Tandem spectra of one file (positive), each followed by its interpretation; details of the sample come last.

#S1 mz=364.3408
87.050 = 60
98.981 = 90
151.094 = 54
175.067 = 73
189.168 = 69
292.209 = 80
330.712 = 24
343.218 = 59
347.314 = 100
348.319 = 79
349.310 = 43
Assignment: Tentative composition C20H46NO4+. Another ion of the same compound would help confirm this. Some main peaks are unassigned, so the spectrum may be mixed. Eluted at 7.1 min.

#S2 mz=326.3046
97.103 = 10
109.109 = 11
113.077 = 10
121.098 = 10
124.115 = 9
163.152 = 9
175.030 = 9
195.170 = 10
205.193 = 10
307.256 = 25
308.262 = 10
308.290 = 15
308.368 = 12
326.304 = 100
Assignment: Tentative composition C20H40NO2+. Eluted at 7.2 min.

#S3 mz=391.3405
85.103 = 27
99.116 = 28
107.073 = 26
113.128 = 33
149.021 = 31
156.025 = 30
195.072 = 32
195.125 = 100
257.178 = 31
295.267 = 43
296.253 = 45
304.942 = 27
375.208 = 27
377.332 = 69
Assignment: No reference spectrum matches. No formula scored well. Small ions: 99.116 C7H15+, 85.103 C6H13+. Eluted at 7.2 min.

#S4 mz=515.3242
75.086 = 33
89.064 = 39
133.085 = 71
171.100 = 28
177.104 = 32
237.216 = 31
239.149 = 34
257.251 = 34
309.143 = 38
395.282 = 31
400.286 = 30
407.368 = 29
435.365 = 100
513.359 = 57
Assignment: Tentative composition C24H51O9S+. Another ion of the same compound would help confirm this. Some main peaks are unassigned, so the spectrum may be mixed. Eluted at 7.2 min.

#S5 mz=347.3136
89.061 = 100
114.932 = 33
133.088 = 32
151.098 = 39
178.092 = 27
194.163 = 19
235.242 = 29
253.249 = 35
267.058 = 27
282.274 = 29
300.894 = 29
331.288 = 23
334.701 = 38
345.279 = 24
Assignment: Composition C20H43O4+; not identified further. This scan alone may not settle the call. Some main peaks are unassigned, so the spectrum may be mixed. Eluted at 7.7 min.

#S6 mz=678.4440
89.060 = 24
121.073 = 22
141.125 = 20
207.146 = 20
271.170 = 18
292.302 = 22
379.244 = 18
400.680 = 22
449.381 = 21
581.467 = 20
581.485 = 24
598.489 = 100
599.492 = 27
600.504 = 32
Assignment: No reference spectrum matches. No formula scored well. Precursor loses SO3 to 598.489. Small ions: 89.060 C4H9O2+. Possible markers: 89.060 (polyethylene glycol unit). Eluted at 7.8 min.

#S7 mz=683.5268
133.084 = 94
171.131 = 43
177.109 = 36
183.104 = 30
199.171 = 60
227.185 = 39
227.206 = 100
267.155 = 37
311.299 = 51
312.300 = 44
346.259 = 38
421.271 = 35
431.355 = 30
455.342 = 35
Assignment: Tentative composition C36H75O11+. Another ion of the same compound would help confirm this. Some main peaks are unassigned, so the spectrum may be mixed. Eluted at 8.2 min.

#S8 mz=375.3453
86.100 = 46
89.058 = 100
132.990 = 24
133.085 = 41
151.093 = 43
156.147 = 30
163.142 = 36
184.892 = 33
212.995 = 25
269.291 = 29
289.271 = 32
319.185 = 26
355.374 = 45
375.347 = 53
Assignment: Tentative composition C22H47O4+. This scan alone may not settle the call. Some main peaks are unassigned, so the spectrum may be mixed. Eluted at 8.3 min.

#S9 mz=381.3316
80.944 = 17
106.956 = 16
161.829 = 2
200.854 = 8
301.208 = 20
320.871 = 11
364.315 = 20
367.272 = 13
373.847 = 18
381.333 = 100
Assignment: Tentative composition C22H46NaO3+. Another ion of the same compound would help confirm this. Eluted at 8.9 min.

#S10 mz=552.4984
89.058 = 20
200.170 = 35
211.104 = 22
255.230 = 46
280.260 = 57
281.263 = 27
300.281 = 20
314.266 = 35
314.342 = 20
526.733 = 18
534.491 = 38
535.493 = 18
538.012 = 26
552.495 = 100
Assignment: Tentative composition C34H66NO4+. Some main peaks are unassigned, so the spectrum may be mixed. Eluted at 9.0 min.

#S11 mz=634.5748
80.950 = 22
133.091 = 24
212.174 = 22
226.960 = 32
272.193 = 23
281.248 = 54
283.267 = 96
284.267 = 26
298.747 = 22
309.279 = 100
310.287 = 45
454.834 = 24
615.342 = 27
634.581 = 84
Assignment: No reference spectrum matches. No formula scored well. Eluted at 9.3 min.

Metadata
Organism or sample type: Homo sapiens
MS platform: maXis
Time: week 9
Method: C18 positive ESI, maXis Q-TOF
Treatment: personal products resumed
Material: skin swab, Foot
Clinical group: healthy
Study: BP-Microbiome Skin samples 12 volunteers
